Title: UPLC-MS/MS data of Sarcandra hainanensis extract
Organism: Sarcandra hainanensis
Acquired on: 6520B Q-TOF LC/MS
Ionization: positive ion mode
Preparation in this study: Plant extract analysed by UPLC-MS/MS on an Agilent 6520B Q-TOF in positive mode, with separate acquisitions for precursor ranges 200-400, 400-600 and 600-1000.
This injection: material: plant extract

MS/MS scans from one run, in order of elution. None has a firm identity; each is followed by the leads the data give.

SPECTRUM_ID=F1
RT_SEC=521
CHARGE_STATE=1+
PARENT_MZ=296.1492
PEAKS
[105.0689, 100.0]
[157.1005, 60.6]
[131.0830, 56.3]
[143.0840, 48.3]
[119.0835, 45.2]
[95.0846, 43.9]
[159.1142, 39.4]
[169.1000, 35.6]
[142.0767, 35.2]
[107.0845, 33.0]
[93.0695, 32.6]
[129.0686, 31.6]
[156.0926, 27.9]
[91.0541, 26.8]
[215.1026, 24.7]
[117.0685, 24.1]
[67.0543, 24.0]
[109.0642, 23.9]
C15H22NO5+; most likely C15H18O5 as [M+NH4]+. No structure assigned. This scan alone may not settle the call. Estimated probability 0.88.
Peak formulas, by exact mass: 169.1000: C13H13+; 157.1005: C12H13+; 143.0840: C11H11+; 119.0835: C9H11+; 117.0685: C9H9+; 109.0642: C7H9O+; 107.0845: C8H11+; 105.0689: C8H9+; 95.0846: C7H11+; 93.0695: C7H9+; 91.0541: C7H7+; 67.0543: C5H7+

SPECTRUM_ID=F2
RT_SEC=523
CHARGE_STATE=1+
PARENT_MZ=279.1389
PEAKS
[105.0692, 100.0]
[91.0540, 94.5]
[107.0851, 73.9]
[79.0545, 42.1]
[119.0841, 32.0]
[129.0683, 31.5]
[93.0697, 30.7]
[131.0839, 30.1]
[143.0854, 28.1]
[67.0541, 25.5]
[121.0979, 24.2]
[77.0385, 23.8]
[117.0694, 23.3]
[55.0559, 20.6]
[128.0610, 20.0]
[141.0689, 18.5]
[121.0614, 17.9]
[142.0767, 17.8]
Low-mass fragments fit 143.0854 C11H11+, 117.0694 C9H9+, 107.0851 C8H11+, 93.0697 C7H9+, 91.0540 C7H7+, 79.0545 C6H7+, 77.0385 C6H5+, 67.0541 C5H7+. Formula candidates: C19H19O2+ (score 0.21, explains 88%); C16H23O2S+ (score 0.21, explains 88%). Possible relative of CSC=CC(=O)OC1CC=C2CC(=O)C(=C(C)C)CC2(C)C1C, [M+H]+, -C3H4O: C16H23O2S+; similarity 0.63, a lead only.

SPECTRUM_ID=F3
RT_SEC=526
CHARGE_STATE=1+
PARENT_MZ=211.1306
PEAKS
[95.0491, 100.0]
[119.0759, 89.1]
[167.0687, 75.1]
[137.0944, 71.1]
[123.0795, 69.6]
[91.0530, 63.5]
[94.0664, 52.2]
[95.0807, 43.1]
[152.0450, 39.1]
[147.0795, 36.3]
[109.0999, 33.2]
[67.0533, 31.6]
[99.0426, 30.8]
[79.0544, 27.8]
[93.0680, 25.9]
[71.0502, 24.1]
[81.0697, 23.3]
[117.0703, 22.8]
C12H19O3+; most likely C12H18O3 as [M+H]+. No structure assigned. Estimated probability 0.82.
Peak formulas, by exact mass: 167.0687: C9H11O3+; 147.0795: C10H11O+; 137.0944: C9H13O+; 123.0795: C8H11O+; 117.0703: C9H9+; 109.0999: C8H13+; 99.0426: C5H7O2+; 95.0491: C6H7O+; 93.0680: C7H9+; 91.0530: C7H7+; 81.0697: C6H9+; 79.0544: C6H7+; 71.0502: C4H7O+; 67.0533: C5H7+

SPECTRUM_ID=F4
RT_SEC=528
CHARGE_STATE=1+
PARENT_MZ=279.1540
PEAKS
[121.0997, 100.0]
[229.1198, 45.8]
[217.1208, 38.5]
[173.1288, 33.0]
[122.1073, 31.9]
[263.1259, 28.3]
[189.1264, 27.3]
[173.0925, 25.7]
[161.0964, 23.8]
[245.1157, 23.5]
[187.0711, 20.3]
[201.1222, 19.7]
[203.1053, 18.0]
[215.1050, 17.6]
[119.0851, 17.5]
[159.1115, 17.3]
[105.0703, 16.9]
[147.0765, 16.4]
Low-mass fragments fit 119.0851 C9H11+, 105.0703 C8H9+.

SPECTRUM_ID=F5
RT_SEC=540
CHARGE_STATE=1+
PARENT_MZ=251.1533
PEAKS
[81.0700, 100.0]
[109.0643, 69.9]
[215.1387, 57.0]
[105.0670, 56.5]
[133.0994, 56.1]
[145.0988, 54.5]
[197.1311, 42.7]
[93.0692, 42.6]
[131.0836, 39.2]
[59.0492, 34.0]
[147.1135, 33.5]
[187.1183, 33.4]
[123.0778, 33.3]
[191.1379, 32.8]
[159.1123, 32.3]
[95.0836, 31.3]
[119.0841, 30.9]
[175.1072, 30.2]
Low-mass fragments fit 81.0700 C6H9+, 59.0492 C3H7O+.

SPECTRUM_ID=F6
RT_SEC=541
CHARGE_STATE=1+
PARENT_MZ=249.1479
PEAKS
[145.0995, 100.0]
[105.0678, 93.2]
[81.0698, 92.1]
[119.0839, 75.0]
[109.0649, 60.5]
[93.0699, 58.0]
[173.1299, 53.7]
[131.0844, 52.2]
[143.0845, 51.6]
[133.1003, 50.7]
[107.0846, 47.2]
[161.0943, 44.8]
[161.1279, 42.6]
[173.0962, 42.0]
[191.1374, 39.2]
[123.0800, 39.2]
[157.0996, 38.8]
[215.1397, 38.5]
C15H21O3+; most likely C15H20O3 as [M+H]+. No structure assigned. Estimated probability 0.88.
Peak formulas, by exact mass: 173.0962: C12H13O+; 161.0943: C11H13O+; 157.0996: C12H13+; 143.0845: C11H11+; 123.0800: C8H11O+; 119.0839: C9H11+; 109.0649: C7H9O+; 107.0846: C8H11+; 105.0678: C8H9+; 93.0699: C7H9+; 81.0698: C6H9+
Candidates for C15H20O3 [M+H]+, with the chance of each: Eremofortin B, C=C(C)C1CC2(C)C(=CC1=O)C1OC1C(O)C2C: 45%; CC1=CC2CC34OC5OC5C3(O4)C(C)(C)C2CC1: 4%; none of these: 51%

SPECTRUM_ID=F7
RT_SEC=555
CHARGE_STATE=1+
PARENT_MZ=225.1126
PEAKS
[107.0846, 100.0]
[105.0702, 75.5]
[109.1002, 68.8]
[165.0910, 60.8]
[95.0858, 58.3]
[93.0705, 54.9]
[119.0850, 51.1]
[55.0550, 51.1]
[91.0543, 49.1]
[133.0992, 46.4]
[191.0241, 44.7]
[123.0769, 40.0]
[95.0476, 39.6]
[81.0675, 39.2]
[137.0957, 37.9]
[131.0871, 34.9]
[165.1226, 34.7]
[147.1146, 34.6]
Losses from the precursor: C2H4O2 to 165.0910, C5H8O4 to 93.0705. Low-mass fragments fit 119.0850 C9H11+, 105.0702 C8H9+, 95.0858 C7H11+, 93.0705 C7H9+, 91.0543 C7H7+, 55.0550 C4H7+. Formula candidates: C13H13N4+ (score 0.49, explains 68%); C12H17O4+ (score 0.12, explains 73%).

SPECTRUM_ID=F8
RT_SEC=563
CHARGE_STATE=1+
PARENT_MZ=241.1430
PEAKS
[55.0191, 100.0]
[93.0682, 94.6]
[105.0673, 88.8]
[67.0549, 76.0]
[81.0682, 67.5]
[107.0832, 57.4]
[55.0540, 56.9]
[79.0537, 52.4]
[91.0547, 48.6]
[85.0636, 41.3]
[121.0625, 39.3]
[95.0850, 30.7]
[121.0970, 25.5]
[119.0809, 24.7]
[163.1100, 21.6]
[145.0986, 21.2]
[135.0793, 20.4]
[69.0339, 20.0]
Tentative composition C13H21O4+. Estimated probability 0.89.
Peak formulas, by exact mass: 163.1100: C11H15O+; 135.0793: C9H11O+; 95.0850: C7H11+; 93.0682: C7H9+; 91.0547: C7H7+; 85.0636: C5H9O+; 81.0682: C6H9+; 79.0537: C6H7+; 69.0339: C4H5O+; 67.0549: C5H7+; 55.0540: C4H7+; 55.0191: C3H3O+

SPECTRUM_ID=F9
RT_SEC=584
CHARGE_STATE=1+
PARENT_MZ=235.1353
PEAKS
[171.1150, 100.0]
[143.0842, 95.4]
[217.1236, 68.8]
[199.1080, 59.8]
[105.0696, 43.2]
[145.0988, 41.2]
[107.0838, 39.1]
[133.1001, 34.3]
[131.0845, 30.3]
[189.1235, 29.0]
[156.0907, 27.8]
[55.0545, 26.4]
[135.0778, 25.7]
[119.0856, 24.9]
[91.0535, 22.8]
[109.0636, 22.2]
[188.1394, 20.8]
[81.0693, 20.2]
Losses from the precursor: H2O to 217.1236. Low-mass fragments fit 55.0545 C4H7+.

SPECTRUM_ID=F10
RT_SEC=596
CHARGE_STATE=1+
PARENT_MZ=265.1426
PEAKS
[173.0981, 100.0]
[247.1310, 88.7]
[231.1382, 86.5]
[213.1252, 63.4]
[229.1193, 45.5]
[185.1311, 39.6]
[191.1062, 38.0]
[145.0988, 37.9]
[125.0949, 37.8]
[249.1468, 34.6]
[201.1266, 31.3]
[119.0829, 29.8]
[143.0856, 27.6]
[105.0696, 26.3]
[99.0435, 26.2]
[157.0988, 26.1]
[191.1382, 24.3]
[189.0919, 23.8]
The ion is C15H21O4+.

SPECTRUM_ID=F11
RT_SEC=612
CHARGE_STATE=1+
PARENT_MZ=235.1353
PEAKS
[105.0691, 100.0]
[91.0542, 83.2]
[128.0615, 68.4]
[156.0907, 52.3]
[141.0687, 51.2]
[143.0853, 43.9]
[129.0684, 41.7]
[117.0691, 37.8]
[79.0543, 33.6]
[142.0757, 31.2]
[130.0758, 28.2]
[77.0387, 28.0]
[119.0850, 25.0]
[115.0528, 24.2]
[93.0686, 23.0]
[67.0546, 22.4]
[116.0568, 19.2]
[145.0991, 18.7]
Low-mass fragments fit 67.0546 C5H7+. Formula candidates: C11H23O3S+ (score 0.24, explains 66%).

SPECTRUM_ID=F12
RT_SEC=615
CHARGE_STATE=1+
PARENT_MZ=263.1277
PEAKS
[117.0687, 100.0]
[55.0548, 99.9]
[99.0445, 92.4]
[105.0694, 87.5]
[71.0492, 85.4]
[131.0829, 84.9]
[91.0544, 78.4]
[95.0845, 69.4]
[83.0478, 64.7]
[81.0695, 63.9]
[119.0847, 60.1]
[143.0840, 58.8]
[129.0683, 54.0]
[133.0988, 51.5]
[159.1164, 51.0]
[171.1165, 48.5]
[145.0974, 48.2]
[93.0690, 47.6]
C15H19O4+; most likely C15H18O4 as [M+H]+. No structure assigned. Estimated probability 0.82.
Peak formulas, by exact mass: 171.1165: C13H15+; 159.1164: C12H15+; 143.0840: C11H11+; 119.0847: C9H11+; 117.0687: C9H9+; 105.0694: C8H9+; 99.0445: C5H7O2+; 95.0845: C7H11+; 93.0690: C7H9+; 91.0544: C7H7+; 83.0478: C5H7O+; 81.0695: C6H9+; 71.0492: C4H7O+; 55.0548: C4H7+

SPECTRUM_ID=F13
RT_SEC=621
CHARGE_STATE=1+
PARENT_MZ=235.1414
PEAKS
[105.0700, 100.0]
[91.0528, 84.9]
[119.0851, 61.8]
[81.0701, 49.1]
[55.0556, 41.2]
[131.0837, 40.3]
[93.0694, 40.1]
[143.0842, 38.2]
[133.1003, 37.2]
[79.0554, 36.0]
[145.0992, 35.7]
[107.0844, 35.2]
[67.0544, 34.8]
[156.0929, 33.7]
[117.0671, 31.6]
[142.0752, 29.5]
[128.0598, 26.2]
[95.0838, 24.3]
Low-mass fragments fit 119.0851 C9H11+, 81.0701 C6H9+, 79.0554 C6H7+, 67.0544 C5H7+. Formula candidates: C13H19N2O2+ (score 0.12, explains 78%).

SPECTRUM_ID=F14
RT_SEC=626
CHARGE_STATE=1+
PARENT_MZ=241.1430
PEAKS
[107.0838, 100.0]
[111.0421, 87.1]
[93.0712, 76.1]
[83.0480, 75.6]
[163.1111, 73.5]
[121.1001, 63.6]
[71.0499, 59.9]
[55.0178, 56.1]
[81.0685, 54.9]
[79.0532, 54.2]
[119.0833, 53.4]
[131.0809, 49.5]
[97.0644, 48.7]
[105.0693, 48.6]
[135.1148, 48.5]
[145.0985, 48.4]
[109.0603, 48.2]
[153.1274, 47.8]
Tentative composition C13H21O4+. Estimated probability 0.83.
Peak formulas, by exact mass: 163.1111: C11H15O+; 153.1274: C10H17O+; 135.1148: C10H15+; 111.0421: C6H7O2+; 107.0838: C8H11+; 105.0693: C8H9+; 97.0644: C6H9O+; 83.0480: C5H7O+; 81.0685: C6H9+; 79.0532: C6H7+; 71.0499: C4H7O+; 55.0178: C3H3O+
Candidates for C13H20O4 [M+H]+, with the chance of each: methyl 7-(3-hydroxy-5-oxocyclopenten-1-yl)heptanoate, COC(=O)CCCCCCC1=CC(O)CC1=O: 20%; none of these: 80%

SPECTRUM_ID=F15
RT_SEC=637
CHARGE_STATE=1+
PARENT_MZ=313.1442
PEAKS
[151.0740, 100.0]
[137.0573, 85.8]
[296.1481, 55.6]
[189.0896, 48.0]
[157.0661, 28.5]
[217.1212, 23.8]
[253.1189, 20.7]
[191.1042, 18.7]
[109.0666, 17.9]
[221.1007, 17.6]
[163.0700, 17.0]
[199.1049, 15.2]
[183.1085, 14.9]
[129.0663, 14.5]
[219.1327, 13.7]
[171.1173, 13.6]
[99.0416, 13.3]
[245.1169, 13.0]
Tentative composition C19H21O4+. This ion alone may not settle the call. Some main peaks are unassigned, so the spectrum may be mixed.

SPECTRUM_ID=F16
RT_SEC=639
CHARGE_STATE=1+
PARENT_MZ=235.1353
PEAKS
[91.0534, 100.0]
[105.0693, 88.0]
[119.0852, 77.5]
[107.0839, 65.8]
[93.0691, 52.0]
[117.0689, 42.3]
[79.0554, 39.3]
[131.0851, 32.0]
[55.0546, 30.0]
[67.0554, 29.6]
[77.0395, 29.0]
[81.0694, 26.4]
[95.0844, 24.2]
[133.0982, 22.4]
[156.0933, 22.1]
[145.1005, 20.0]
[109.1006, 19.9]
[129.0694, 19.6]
Low-mass fragments fit 67.0554 C5H7+, 55.0546 C4H7+. Formula candidates: C11H23O3S+ (score 0.47, explains 80%).

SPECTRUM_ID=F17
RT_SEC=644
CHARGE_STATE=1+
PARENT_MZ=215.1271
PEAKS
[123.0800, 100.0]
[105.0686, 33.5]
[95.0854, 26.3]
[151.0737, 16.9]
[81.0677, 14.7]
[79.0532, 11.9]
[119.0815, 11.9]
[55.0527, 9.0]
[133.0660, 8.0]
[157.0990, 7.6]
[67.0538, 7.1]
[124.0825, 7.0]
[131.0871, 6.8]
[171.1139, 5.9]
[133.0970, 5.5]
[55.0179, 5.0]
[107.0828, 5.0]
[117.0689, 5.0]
C11H19O4+; most likely C11H18O4 as [M+H]+. No structure assigned. Estimated probability 0.87.
Peak formulas, by exact mass: 151.0737: C9H11O2+; 123.0800: C8H11O+; 117.0689: C9H9+; 105.0686: C8H9+; 95.0854: C7H11+; 79.0532: C6H7+; 67.0538: C5H7+; 55.0527: C4H7+; 55.0179: C3H3O+

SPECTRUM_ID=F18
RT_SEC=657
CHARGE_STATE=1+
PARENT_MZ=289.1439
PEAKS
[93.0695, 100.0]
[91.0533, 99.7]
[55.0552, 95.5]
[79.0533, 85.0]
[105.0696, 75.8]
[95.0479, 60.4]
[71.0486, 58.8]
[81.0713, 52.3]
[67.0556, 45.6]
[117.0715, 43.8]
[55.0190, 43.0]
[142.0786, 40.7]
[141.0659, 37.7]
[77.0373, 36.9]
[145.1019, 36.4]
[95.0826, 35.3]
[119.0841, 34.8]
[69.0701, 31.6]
C17H21O4+; most likely C17H20O4 as [M+H]+. No structure assigned. Estimated probability 0.73.
Peak formulas, by exact mass: 119.0841: C9H11+; 105.0696: C8H9+; 95.0479: C6H7O+; 93.0695: C7H9+; 91.0533: C7H7+; 79.0533: C6H7+; 77.0373: C6H5+; 71.0486: C4H7O+; 69.0701: C5H9+; 55.0552: C4H7+; 55.0190: C3H3O+

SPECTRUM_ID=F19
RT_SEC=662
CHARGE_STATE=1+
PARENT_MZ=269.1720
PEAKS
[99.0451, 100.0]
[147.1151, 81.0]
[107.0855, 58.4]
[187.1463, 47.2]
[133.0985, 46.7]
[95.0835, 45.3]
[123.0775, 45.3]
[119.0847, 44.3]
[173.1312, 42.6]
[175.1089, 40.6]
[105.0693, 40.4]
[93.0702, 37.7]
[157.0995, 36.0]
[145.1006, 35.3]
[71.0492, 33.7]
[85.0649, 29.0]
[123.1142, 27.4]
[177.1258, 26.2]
C15H25O4+; most likely C15H24O4 as [M+H]+. No structure assigned. Estimated probability 0.76.
Peak formulas, by exact mass: 187.1463: C14H19+; 177.1258: C12H17O+; 173.1312: C13H17+; 157.0995: C12H13+; 147.1151: C11H15+; 119.0847: C9H11+; 107.0855: C8H11+; 105.0693: C8H9+; 99.0451: C5H7O2+; 95.0835: C7H11+; 93.0702: C7H9+; 85.0649: C5H9O+; 71.0492: C4H7O+

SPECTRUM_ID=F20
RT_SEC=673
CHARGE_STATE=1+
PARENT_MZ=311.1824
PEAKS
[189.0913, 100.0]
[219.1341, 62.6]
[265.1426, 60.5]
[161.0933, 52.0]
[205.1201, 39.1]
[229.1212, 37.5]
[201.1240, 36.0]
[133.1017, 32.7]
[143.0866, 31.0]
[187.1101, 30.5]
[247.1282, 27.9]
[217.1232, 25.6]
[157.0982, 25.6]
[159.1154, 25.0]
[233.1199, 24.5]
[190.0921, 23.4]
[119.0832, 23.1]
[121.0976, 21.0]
Tentative composition C17H27O5+. Some main peaks are unassigned, so the spectrum may be mixed.

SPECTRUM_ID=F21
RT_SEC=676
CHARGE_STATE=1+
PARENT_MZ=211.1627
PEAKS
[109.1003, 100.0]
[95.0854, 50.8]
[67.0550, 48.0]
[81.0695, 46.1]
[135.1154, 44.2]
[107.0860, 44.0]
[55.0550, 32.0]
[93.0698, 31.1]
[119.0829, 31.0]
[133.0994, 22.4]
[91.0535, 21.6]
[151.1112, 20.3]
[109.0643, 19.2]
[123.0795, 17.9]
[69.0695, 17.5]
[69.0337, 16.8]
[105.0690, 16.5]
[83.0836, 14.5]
No confident match or formula.

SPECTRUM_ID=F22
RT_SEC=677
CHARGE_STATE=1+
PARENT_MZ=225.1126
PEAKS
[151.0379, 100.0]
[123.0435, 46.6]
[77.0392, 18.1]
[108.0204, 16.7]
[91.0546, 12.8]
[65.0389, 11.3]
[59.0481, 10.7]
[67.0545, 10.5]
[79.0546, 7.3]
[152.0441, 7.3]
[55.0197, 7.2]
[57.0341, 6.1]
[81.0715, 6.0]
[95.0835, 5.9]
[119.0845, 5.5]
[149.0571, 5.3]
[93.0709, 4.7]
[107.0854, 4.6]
Tentative composition C12H17O4+. Estimated probability 0.67.
Peak formulas, by exact mass: 151.0379: C8H7O3+; 123.0435: C7H7O2+; 119.0845: C9H11+; 107.0854: C8H11+; 93.0709: C7H9+; 91.0546: C7H7+; 79.0546: C6H7+; 77.0392: C6H5+; 67.0545: C5H7+; 65.0389: C5H5+; 59.0481: C3H7O+; 57.0341: C3H5O+

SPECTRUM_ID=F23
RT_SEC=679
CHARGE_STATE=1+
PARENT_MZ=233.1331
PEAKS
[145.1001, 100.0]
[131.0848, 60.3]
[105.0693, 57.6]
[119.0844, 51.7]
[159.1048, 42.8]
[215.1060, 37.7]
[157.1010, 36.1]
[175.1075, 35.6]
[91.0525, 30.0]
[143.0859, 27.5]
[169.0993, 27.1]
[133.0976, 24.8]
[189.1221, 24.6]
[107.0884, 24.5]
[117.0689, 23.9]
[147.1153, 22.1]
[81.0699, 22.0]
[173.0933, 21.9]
Tentative composition C18H17+. The call may need more than this one scan. Some main peaks are unassigned, so the spectrum may be mixed.

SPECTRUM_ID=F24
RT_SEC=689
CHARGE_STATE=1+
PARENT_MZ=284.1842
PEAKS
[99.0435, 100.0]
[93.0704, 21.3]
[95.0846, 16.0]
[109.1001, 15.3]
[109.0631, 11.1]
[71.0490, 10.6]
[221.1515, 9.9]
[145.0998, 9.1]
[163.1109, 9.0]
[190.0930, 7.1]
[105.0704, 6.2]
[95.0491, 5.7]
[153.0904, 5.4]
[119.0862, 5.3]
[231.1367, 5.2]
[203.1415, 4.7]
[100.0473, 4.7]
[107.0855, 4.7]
C15H26NO4+; most likely C15H22O4 as [M+NH4]+. No structure assigned. Estimated probability 0.88.
Peak formulas, by exact mass: 231.1367: C15H19O2+; 221.1515: C14H21O2+; 203.1415: C14H19O+; 163.1109: C11H15O+; 153.0904: C9H13O2+; 119.0862: C9H11+; 109.1001: C8H13+; 109.0631: C7H9O+; 107.0855: C8H11+; 105.0704: C8H9+; 99.0435: C5H7O2+; 95.0846: C7H11+; 95.0491: C6H7O+; 93.0704: C7H9+; 71.0490: C4H7O+

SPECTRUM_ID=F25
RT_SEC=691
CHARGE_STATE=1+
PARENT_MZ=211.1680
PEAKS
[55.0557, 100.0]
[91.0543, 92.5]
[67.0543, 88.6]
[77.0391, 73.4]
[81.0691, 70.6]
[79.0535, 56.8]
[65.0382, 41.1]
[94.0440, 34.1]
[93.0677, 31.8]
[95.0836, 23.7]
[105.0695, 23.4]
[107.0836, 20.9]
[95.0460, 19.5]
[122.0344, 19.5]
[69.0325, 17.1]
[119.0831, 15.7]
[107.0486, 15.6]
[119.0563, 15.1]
C13H23O2+; most likely C13H22O2 as [M+H]+. No structure assigned. This scan alone may not settle the call. Estimated probability 0.76.
Peak formulas, by exact mass: 107.0836: C8H11+; 107.0486: C7H7O+; 105.0695: C8H9+; 95.0836: C7H11+; 91.0543: C7H7+; 81.0691: C6H9+; 79.0535: C6H7+; 77.0391: C6H5+; 69.0325: C4H5O+; 67.0543: C5H7+; 65.0382: C5H5+
